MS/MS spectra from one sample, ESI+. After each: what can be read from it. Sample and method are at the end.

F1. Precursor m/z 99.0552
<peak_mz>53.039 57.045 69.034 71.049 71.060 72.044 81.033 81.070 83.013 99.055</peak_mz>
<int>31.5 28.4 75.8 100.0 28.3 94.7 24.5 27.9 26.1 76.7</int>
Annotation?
Mass differences fit HCN to 72.044. Ion C4H7N2O+, likely [M+H]+ of C4H6N2O; structure open. The spectrum may be mixed. It comes off at 0.8 min. Energy setting: 40.

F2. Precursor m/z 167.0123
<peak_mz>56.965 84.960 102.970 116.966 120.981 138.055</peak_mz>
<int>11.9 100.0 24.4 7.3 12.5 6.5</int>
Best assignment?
Likely calcium adduct ion: CaC5H7N2O2+. Estimated probability 0.75. It comes off at 0.9 min. Energy setting: 40.

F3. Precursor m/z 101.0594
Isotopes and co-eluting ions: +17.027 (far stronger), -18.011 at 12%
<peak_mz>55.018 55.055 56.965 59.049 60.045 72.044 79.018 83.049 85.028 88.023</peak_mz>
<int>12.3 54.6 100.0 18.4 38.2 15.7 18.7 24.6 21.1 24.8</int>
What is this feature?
Mass differences fit H2O to 83.049, C2H2O to 59.049, CH2O2 to 55.055, C2H6O to 55.018. Ion C5H9O2+, likely [M+H]+ of C5H8O2; structure open. Much of the strong signal is not assigned to this ion. It comes off at 0.9 min. Energy setting: 40.

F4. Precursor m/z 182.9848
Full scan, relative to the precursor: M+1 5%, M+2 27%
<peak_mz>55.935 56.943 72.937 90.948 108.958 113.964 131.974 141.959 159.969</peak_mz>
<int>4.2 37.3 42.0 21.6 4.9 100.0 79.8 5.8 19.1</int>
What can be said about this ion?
Reads as inorganic or metal-containing ion. Estimated probability 0.80. It comes off at 1.1 min. Energy setting: 40.

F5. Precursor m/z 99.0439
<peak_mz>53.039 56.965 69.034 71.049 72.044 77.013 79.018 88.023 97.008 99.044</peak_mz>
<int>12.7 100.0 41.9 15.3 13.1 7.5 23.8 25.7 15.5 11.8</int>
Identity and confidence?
Mass differences fit CH2O to 69.034. Best ion formula, uncertain: C5H7O2+. Much of the strong signal is not assigned to this ion. The spectrum may be mixed. It comes off at 0.8 min. Energy setting: 40.

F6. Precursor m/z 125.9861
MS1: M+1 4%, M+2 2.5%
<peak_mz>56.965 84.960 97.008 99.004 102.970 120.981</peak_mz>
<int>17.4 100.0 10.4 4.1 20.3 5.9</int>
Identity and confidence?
Reads as inorganic or metal-containing ion. Estimated probability 0.80. It comes off at 0.6 min. Energy setting: 40.

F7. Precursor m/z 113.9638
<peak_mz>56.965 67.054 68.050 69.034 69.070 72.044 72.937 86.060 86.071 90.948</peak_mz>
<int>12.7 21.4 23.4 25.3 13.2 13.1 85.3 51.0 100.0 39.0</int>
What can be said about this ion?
Likely iron adduct ion: FeC2H4NO+. Estimated probability 0.97. The spectrum may be mixed. It comes off at 1.1 min. Energy setting: 40.

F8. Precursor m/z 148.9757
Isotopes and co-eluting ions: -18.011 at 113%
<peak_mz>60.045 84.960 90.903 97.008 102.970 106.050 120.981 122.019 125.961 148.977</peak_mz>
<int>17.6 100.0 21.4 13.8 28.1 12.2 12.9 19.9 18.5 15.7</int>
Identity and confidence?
Reads as inorganic or metal-containing ion. Estimated probability 0.80. It comes off at 1.1 min. Energy setting: 40.

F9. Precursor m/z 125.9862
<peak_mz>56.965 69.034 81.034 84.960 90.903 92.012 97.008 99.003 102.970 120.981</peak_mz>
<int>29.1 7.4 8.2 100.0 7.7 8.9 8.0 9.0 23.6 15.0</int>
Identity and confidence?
Reads as inorganic or metal-containing ion. Estimated probability 0.80. It comes off at 0.8 min. Energy setting: 40.

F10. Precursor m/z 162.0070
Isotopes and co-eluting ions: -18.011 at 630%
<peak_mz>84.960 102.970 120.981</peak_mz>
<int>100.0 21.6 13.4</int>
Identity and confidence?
Reads as inorganic or metal-containing ion. Estimated probability 0.80. It comes off at 0.6 min. Energy setting: 40.

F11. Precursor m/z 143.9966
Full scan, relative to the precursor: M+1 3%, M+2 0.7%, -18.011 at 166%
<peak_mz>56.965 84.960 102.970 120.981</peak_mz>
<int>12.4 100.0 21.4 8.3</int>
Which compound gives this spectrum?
Reads as inorganic or metal-containing ion. Estimated probability 0.80. It comes off at 0.6 min. Energy setting: 40.

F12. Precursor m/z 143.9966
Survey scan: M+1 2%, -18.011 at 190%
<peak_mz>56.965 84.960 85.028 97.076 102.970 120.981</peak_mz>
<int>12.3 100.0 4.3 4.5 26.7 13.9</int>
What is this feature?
Reads as inorganic or metal-containing ion. Estimated probability 0.80. It comes off at 1.0 min. Energy setting: 40.

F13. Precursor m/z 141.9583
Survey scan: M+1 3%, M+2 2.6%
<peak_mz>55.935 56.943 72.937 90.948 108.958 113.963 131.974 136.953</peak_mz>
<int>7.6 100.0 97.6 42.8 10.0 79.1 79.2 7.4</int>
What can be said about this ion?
Reads as inorganic or metal-containing ion. Estimated probability 0.80. It comes off at 0.9 min. Energy setting: 40.

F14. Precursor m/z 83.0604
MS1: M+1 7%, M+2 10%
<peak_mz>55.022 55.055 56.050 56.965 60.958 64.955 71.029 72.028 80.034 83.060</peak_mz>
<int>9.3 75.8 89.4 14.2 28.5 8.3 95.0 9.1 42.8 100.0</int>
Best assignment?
Mass differences fit HCN to 56.050. The ion is C4H7N2+. A better scan would help confirm this. It comes off at 1.0 min. Energy setting: 40.

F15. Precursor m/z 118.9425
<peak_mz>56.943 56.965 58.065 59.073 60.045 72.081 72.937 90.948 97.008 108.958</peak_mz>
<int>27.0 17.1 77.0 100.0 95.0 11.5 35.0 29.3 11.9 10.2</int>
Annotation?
Likely iron adduct ion: FeCH3O3+. Estimated probability 0.97. The spectrum may be mixed. It comes off at 1.0 min. Energy setting: 40.

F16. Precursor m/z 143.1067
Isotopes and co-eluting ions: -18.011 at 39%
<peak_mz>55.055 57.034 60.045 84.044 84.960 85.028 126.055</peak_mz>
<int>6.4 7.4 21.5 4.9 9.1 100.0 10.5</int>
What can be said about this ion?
Best ion formula, uncertain: C8H15O2+. Estimated probability 0.70. It comes off at 0.7 min. Energy setting: 40.
Ranked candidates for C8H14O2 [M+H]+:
  3-Hexenyl acetate, CCC=CCCOC(C)=O, p=9%
  hex-2-enyl acetate, CCCC=CCOC(C)=O, p=3%
  other, p=88%

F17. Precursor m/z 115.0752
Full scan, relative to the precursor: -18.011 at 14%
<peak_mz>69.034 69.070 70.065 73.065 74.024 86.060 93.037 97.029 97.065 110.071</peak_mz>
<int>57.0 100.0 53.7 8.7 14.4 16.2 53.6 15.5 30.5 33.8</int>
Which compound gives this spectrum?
Mass differences fit H2O to 97.065, CH2O2 to 69.070, C2H6O to 69.034. It comes off at 0.7 min. Energy setting: 40.

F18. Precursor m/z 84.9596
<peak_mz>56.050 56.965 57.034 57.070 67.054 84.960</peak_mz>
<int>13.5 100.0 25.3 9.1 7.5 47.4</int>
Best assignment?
Reads as inorganic or metal-containing ion. Estimated probability 0.80. It comes off at 0.9 min. Energy setting: 40.

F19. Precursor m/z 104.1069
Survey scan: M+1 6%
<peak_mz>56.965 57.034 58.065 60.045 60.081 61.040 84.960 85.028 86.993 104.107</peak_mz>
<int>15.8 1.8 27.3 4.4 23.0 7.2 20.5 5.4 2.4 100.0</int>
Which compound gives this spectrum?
Mass differences fit C2H6O to 58.065. Tentatively Choline, C[N+](C)(C)CCO or a related isomer (C5H14NO, [M]+). Estimated probability 0.53. It comes off at 1.0 min. Energy setting: 40.
Ranked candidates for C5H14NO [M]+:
  Choline, C[N+](C)(C)CCO, p=34%
  other, p=66%

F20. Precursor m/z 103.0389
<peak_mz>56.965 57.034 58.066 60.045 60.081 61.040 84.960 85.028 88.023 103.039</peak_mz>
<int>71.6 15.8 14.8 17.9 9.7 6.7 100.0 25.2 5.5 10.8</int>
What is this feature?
The ion is C4H7O3+. Another ion of the same compound would help confirm this. Much of the strong signal is not assigned to this ion. The spectrum may be mixed. It comes off at 1.0 min. Energy setting: 40.

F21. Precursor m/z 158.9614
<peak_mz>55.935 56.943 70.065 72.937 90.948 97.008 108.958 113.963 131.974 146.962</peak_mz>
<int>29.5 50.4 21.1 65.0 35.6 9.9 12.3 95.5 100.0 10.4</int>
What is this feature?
Reads as inorganic or metal-containing ion. Estimated probability 0.80. The spectrum may be mixed. It comes off at 0.9 min. Energy setting: 40.

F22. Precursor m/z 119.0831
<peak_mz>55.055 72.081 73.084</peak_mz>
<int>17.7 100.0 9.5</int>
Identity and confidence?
Unassigned. The spectrum may be mixed. It comes off at 1.1 min. Energy setting: 40.

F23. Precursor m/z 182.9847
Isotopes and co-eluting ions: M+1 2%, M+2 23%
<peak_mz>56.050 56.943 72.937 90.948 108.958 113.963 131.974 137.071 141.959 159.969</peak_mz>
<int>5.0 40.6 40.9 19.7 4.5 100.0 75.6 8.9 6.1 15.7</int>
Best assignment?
Reads as inorganic or metal-containing ion. Estimated probability 0.80. It comes off at 0.9 min. Energy setting: 40.

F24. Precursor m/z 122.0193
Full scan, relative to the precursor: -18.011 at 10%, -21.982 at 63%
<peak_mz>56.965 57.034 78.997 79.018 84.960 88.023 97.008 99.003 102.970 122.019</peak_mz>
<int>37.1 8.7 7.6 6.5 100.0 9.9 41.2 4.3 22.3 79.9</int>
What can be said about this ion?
Unassigned. It comes off at 1.0 min. Energy setting: 40.

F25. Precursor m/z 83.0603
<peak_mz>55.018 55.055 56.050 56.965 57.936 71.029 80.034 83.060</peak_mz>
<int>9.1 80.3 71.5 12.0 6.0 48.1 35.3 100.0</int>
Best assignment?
Mass differences fit HCN to 56.050. Ion C4H7N2+, likely [M+H]+ of C4H6N2; structure open. It comes off at 0.9 min. Energy setting: 40.

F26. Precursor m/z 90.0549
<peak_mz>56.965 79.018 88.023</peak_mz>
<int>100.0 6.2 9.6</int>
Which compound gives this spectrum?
Best ion formula, uncertain: C3H8NO2+. Much of the strong signal is not assigned to this ion. The spectrum may be mixed. It comes off at 0.9 min. Energy setting: 40.

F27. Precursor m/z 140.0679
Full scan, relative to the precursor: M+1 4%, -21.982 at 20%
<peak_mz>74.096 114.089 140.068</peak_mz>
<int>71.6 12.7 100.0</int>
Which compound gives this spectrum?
Reads as inorganic or metal-containing ion. A better scan would help confirm this. Estimated probability 0.77. It comes off at 0.6 min. Energy setting: 40.

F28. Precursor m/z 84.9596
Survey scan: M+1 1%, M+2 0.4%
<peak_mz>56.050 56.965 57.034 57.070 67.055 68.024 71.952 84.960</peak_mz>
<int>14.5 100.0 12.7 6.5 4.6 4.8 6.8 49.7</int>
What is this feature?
Mass differences fit CO to 56.965. It comes off at 1.0 min. Energy setting: 40.

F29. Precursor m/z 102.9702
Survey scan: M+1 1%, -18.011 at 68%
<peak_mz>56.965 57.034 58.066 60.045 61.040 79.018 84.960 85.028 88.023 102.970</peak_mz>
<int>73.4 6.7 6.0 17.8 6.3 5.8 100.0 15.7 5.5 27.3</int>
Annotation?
Mass differences fit H2O to 84.960, CH2O2 to 56.965. It comes off at 1.1 min. Energy setting: 40.

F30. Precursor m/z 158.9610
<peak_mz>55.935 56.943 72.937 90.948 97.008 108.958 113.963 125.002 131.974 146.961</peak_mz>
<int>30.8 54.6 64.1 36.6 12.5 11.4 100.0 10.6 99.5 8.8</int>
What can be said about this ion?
Reads as inorganic or metal-containing ion. Estimated probability 0.80. It comes off at 1.0 min. Energy setting: 40.

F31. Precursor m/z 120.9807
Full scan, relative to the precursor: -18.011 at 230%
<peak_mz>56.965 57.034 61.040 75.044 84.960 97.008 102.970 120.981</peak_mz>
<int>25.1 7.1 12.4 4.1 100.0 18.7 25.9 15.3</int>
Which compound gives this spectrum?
Reads as inorganic or metal-containing ion. Estimated probability 0.80. It comes off at 1.0 min. Energy setting: 40.

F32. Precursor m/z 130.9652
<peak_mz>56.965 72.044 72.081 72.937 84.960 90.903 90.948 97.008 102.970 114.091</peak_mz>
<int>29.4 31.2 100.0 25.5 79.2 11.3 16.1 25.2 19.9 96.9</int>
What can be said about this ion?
Mass differences fit CH2O2 to 84.960. The spectrum may be mixed. It comes off at 1.1 min. Energy setting: 40.

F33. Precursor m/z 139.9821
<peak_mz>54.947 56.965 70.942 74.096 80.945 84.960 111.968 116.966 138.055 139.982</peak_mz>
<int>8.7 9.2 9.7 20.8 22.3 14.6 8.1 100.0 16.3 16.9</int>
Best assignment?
Reads as inorganic or metal-containing ion. Estimated probability 0.80. The spectrum may be mixed. It comes off at 0.9 min. Energy setting: 40.

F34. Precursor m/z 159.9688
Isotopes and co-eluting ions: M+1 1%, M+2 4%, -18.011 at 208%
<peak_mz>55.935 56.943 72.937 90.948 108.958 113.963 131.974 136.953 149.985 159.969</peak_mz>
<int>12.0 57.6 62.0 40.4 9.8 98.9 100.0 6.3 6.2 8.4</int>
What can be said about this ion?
Reads as inorganic or metal-containing ion. Estimated probability 0.80. It comes off at 0.9 min. Energy setting: 40.

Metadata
Sample origin: Canis lupus familiaris
Mass spectrometer: Thermo Q Exactive Orbitrap
Material: serum
Sample: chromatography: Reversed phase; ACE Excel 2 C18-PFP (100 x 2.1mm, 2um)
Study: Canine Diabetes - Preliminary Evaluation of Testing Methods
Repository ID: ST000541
